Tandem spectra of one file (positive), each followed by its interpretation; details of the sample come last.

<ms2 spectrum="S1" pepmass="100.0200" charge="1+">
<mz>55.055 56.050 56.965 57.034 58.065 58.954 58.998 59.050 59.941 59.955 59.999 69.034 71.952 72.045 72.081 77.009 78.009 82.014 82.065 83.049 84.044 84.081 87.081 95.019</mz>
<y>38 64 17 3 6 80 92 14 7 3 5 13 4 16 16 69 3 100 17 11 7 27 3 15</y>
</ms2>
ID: No formula scored well. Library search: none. tR 0.3 min.

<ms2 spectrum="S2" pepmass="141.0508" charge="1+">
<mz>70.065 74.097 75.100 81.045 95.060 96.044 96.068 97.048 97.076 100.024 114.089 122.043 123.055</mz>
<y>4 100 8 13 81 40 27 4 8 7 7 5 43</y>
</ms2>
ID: Probably not a sample metabolite as such: magnesium adduct ion, MgC4H9N2O2+. A better scan would help confirm this. tR 0.3 min.

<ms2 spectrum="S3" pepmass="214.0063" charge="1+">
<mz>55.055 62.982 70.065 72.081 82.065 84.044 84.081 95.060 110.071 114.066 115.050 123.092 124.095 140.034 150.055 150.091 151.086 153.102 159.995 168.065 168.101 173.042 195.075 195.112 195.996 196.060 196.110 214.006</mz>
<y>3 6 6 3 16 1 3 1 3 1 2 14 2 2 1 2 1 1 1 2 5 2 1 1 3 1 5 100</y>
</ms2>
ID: Mass differences fit H2O to 195.996. No formula scored well. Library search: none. tR 0.3 min.

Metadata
Sample origin: Rattus
Mass spectrometer: Q Exactive
Preparation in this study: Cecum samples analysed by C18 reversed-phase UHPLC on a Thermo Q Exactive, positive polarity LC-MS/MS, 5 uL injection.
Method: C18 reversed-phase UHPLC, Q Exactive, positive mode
Material: cecum
Title: SEED - Rat Cecum
Keywords: SEED, CMI, rat, cecum
